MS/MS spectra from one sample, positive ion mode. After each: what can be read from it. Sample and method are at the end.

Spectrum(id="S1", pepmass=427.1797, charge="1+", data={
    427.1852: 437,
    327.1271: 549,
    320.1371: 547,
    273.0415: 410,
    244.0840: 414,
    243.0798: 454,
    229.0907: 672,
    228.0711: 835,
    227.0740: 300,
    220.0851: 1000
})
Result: No confident match or formula. RT 95 s.

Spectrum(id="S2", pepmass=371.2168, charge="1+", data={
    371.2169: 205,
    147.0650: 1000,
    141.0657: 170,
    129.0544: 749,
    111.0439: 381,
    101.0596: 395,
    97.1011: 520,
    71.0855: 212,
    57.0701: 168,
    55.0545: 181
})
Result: Candidate ion formulas, none certain: C18H31N2O6+ (score 0.78, explains 100%). If right, neutral C18H30N2O6, [M+H]+. If C18H31N2O6+: assigned ions: 147.0650 C6H11O4+, 141.0657 C6H9N2O2+, 129.0544 C6H9O3+, 111.0439 C6H7O2+, 101.0596 C5H9O2+, 97.1011 C7H13+, 71.0855 C5H11+, 57.0701 C4H9+, 55.0545 C4H7+. RT 95 s.

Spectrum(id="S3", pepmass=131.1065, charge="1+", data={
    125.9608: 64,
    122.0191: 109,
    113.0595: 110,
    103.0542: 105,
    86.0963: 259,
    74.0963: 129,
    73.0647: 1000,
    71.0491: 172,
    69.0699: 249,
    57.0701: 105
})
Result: By mass alone: 86.0963 C5H12N+, 74.0963 C4H12N+, 73.0647 C4H9O+, 71.0491 C4H7O+, 69.0699 C5H9+, 57.0701 C4H9+. RT 96 s.

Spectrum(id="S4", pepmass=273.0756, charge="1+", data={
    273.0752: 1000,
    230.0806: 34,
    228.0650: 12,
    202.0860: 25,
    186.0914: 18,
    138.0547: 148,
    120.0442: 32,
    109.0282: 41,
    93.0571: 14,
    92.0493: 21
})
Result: Ion formula probably C15H13O5+. A better scan would help confirm this. RT 96 s.

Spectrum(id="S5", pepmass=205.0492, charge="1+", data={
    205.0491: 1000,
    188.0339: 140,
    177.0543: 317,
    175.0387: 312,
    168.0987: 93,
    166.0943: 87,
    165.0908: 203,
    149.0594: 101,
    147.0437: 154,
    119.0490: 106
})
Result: Ion formula C11H9O4+; adduct and structure open. RT 97 s.

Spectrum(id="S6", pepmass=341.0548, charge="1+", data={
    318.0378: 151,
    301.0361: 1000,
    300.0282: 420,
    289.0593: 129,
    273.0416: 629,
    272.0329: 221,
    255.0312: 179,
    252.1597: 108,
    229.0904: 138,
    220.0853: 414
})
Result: Probably not a sample metabolite as such: iron adduct ion, FeC13H19NO6+. (p = 0.79). RT 98 s.

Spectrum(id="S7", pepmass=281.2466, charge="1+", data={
    263.0382: 489,
    245.2260: (363, "C18H29+ (2 H2O lost)"),
    223.0938: 1000,
    121.1011: 330,
    97.1011: (518, "C7H13+"),
    95.0854: (383, "C7H11+"),
    83.0855: (463, "C6H11+"),
    81.0698: (384, "C6H9+"),
    80.9478: 617,
    69.0699: (466, "C5H9+")
})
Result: Ion formula C18H33O2+; adduct and structure open. (p = 1.00). RT 99 s.

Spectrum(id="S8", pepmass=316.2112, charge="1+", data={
    316.2112: (1000, "C16H30NO5+ (precursor)"),
    299.0343: 75,
    287.0345: 95,
    216.1228: (176, "C10H18NO4+"),
    176.0916: (50, "C7H14NO4+"),
    123.1167: (242, "C9H15+"),
    116.1068: (71, "C6H14NO+"),
    102.0912: (996, "C5H12NO+"),
    81.0698: (53, "C6H9+"),
    62.0602: (58, "C2H8NO+")
})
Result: [M+H]+ of C16H29NO5; a weak lead is COC(=O)CCC(=O)OCCN1C(C)(C)CC(O)CC1(C)C or something close to it. (p = 0.52). RT 100 s.
Possible structures for C16H29NO5 [M+H]+ (probability): COC(=O)CCC(=O)OCCN1C(C)(C)CC(O)CC1(C)C: 0.16 | C=C(CC(=O)OC)OOCCN1C(C)(C)CC(O)CC1(C)C: 0.06 | COC(=O)CCC(=O)OCCN1C(C)(C)CCC(O)C1(C)C: 0.05 | COC(=O)CCC(=O)OC1CC(C)(C)N(CCO)C(C)(C)C1 (in silico): 0.03 | not listed: 0.70

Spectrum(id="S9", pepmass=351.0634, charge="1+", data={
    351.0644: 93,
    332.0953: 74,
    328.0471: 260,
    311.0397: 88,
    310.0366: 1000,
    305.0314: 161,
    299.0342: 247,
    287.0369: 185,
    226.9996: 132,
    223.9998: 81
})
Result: Probably not a sample metabolite as such: iron adduct ion, FeC14H19N2O5+. (p = 0.74). RT 103 s.

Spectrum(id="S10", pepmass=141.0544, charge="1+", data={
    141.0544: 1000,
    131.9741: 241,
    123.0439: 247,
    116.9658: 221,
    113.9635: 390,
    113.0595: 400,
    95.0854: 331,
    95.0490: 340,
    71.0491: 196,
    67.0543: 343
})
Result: Precursor loses H2O to 123.0439, CO to 113.0595, CH2O2 to 95.0490, C2H2O3 to 67.0543. By mass alone: 123.0439 C7H7O2+, 113.0595 C6H9O2+, 95.0490 C6H7O+, 71.0491 C4H7O+, 67.0543 C5H7+. RT 104 s.

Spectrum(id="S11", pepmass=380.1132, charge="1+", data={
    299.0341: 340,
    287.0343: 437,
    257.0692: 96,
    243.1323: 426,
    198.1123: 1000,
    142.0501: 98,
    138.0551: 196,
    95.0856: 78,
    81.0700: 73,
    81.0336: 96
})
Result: By mass alone: 142.0501 C6H8NO3+, 138.0551 C7H8NO2+, 95.0856 C7H11+, 81.0700 C6H9+, 81.0336 C5H5O+. RT 105 s.

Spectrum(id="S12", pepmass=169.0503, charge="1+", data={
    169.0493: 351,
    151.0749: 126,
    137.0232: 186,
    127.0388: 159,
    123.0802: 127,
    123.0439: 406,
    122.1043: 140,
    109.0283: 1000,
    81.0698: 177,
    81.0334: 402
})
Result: Precursor loses CH4O to 137.0232, C2H2O to 127.0388, CH2O2 to 123.0439, C2H4O2 to 109.0283. By mass alone: 127.0388 C6H7O3+, 123.0439 C7H7O2+, 109.0283 C6H5O2+, 81.0698 C6H9+, 81.0334 C5H5O+. RT 106 s.

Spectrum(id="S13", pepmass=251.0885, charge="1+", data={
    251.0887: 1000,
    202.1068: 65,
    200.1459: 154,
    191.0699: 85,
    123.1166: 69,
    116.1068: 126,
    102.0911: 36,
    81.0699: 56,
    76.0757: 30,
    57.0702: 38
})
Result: Ion formula C11H16NaO5+; adduct and structure open. This ion alone may not settle the call. RT 106 s.

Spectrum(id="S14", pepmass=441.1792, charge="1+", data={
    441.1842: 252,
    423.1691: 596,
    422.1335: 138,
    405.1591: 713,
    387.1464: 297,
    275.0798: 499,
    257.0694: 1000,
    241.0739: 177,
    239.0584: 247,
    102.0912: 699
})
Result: Precursor loses H2O to 423.1691, 2 H2O to 405.1591. By mass alone: 102.0912 C5H12NO+. Candidate ion formulas, none certain: C19H29N4O6S+ (score 0.40, explains 86%). RT 107 s.

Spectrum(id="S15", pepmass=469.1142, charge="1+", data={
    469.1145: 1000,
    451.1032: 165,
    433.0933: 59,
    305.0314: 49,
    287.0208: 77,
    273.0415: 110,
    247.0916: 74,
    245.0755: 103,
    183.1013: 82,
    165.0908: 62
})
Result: Precursor loses H2O to 451.1032, 2 H2O to 433.0933. Candidate ion formulas, none certain: C25H17N4O6+ (score 0.29, explains 89%). RT 107 s.

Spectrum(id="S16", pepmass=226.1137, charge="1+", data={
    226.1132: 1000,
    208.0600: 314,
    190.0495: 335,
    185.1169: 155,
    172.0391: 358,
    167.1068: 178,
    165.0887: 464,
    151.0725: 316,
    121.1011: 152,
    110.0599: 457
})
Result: Not annotated. RT 107 s.

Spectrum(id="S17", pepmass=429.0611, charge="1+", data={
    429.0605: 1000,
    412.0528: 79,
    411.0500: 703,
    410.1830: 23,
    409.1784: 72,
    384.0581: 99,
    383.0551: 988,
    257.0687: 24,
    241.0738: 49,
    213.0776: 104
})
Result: Precursor loses H2O to 411.0500, CH2O2 to 383.0551. Candidate ion formulas, none certain: C18H19Cl2N2O6+ (score 0.43, explains 73%). RT 108 s.

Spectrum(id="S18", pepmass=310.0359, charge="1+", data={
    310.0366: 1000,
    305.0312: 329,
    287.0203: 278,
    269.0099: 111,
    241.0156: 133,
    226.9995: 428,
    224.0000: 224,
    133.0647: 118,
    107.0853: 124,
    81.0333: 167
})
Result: Probably not a sample metabolite as such: iron adduct ion, FeC12H16NO5+. (p = 0.75). RT 108 s.

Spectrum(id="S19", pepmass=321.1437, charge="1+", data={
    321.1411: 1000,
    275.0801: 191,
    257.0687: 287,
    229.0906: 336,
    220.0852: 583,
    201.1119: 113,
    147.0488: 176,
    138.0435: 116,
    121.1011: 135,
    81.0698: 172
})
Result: By mass alone: 81.0698 C6H9+. RT 109 s.

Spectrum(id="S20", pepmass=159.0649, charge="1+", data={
    144.0568: 710,
    141.0544: (305, "C7H9O3+ (H2O lost)"),
    131.9740: 211,
    123.0439: (235, "C7H7O2+ (2 H2O lost)"),
    113.9635: 310,
    113.0595: (444, "C6H9O2+ (CH2O2 lost)"),
    111.0439: (1000, "C6H7O2+ (CH4O2 lost)"),
    99.0439: (221, "C5H7O2+ (C2H4O2 lost)"),
    83.0490: (319, "C5H7O+ (C2H4O3 lost)"),
    67.0543: (228, "C5H7+ (C2H4O4 lost)")
})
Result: Ion C7H11O4+, likely [M+H]+ of C7H10O4; structure open. (p = 0.89). RT 109 s.

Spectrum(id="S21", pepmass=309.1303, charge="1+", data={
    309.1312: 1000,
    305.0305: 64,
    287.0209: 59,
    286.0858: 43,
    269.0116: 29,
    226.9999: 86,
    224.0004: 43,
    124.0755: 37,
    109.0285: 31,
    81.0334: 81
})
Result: Ion formula C14H22NaO6+; adduct and structure open. A better scan would help confirm this. RT 112 s.

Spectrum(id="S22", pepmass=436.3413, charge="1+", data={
    419.1352: 126,
    395.0950: 45,
    392.1789: 50,
    259.0838: 45,
    237.0735: 325,
    223.0935: 851,
    167.0334: (208, "C8H7O4+"),
    149.0232: (1000, "C8H5O3+"),
    71.0856: (275, "C5H11+"),
    57.0702: (122, "C4H9+")
})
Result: [M+NH4]+ of C26H42O4; a weak lead is Diisononyl phthalate, CC(C)CCCCCCOC(=O)c1ccccc1C(=O)OCCCCCCC(C)C or something close to it. Likely class: Benzene and substituted derivatives. (p = 0.52). RT 113 s.
Possible structures for C26H42O4 [M+NH4]+ (probability): Diisononyl phthalate, CC(C)CCCCCCOC(=O)c1ccccc1C(=O)OCCCCCCC(C)C: 0.47 | Bis(3,5,5-trimethylhexyl) phthalate, CC(CCOC(=O)c1ccccc1C(=O)OCCC(C)CC(C)(C)C)CC(C)(C)C: 0.06 | bis(3,5,5-trimethylhexyl) benzene-1,4-dicarboxylate, CC(CCOC(=O)c1ccc(C(=O)OCCC(C)CC(C)(C)C)cc1)CC(C)(C)C: 0.04 | bis(3,5,5-trimethylhexyl) benzene-1,3-dicarboxylate, CC(CCOC(=O)c1cccc(C(=O)OCCC(C)CC(C)(C)C)c1)CC(C)(C)C: 0.04 | bis(7-methyloctyl) benzene-1,4-dicarboxylate, CC(C)CCCCCCOC(=O)c1ccc(C(=O)OCCCCCCC(C)C)cc1: 0.03 | not listed: 0.36

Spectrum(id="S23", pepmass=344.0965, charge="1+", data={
    299.1598: 162,
    173.0441: (134, "C7H9O5+"),
    155.0337: (869, "C7H7O4+"),
    154.0495: (115, "C7H8NO3+"),
    137.0232: (204, "C7H5O3+"),
    131.0491: (157, "C9H7O+"),
    127.0389: (364, "C6H7O3+"),
    109.0283: (408, "C6H5O2+"),
    103.0542: (123, "C8H7+"),
    81.0334: (1000, "C5H5O+")
})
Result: Ion C14H18NO9+, likely [M+NH4]+ of C14H14O9; structure open. A better scan would help confirm this. (p = 0.83). RT 114 s.

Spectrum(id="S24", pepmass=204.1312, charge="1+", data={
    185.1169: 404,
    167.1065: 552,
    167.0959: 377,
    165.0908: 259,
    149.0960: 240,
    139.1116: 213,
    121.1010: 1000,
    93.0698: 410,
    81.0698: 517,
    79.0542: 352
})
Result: Ion C10H19O4+, likely [M+H]+ of C10H18O4; structure open. The selected precursor is its M+1 isotope peak. (p = 0.85). RT 115 s.

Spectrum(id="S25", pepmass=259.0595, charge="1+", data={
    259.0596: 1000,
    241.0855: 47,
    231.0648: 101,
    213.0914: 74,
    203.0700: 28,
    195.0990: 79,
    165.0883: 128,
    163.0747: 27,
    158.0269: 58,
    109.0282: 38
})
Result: Ion formula C14H11O5+; adduct and structure open. A better scan would help confirm this. RT 115 s.

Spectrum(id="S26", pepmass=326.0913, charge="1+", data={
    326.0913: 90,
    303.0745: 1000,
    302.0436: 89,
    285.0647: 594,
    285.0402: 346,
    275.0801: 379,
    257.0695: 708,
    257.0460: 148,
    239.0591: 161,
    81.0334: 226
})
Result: Reads as metal adduct ion. (p = 0.55). RT 116 s.

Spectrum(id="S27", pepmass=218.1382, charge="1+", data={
    201.1119: (1000, "C10H17O4+ (NH3 lost)"),
    199.0971: 353,
    194.9825: 342,
    183.1015: (518, "C10H15O3+ (H2O + NH3 lost)"),
    181.0860: 359,
    176.9717: 662,
    165.0908: (439, "C10H13O2+ (2 H2O + NH3 lost)"),
    153.0907: (588, "C9H13O2+ (CH7NO2 lost)"),
    135.0803: (584, "C9H11O+ (CH9NO3 lost)"),
    121.1010: 390
})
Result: [M+NH4]+ of C10H16O4; a weak lead is Alyxialactone, CC1C(O)CC2C(CO)C(=O)OCC12 or something close to it. (p = 0.51). RT 116 s.
Possible structures for C10H16O4 [M+NH4]+ (probability): Alyxialactone, CC1C(O)CC2C(CO)C(=O)OCC12: 0.15 | not listed: 0.85

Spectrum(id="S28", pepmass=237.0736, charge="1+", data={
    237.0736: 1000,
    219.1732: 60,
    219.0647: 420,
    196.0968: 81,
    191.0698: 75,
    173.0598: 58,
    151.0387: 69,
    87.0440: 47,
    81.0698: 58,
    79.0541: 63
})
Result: Ion formula probably C10H14NaO5+. This ion alone may not settle the call. RT 116 s.

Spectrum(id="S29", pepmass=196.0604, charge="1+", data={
    179.0699: 1000,
    178.0859: 685,
    177.0543: 463,
    155.0698: 252,
    155.0336: (946, "C7H7O4+ (C2H3N lost)"),
    151.0751: 375,
    137.0595: (487, "C8H9O2+ (CHNO2 lost)"),
    109.0646: (257, "C7H9O+ (C2HNO3 lost)"),
    109.0283: (871, "C6H5O2+ (C3H5NO2 lost)"),
    81.0334: (870, "C5H5O+")
})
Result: Ion formula C9H10NO4+; adduct and structure open. (p = 0.97). RT 116 s.

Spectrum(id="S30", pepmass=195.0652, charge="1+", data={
    181.0856: 500,
    180.1016: 306,
    179.0700: 622,
    155.0336: (296, "C7H7O4+ (C3H4 lost)"),
    153.0907: 1000,
    142.0496: 424,
    139.0388: (374, "C7H7O3+ (C3H4O lost)"),
    137.0595: (300, "C8H9O2+ (C2H2O2 lost)"),
    125.0595: (311, "C7H9O2+ (C3H2O2 lost)"),
    125.0231: (423, "C6H5O3+ (C4H6O lost)")
})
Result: Ion C10H11O4+, likely [M+H]+ of C10H10O4; structure open. (p = 0.79). RT 117 s.

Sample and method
Source: Alternaria
MS platform: Q Exactive
Method: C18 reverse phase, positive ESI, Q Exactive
Material: fungal culture extract
Time: 3 weeks
Extract: ethyl acetate
Title: Chemical and Genetic Fungal Diversity
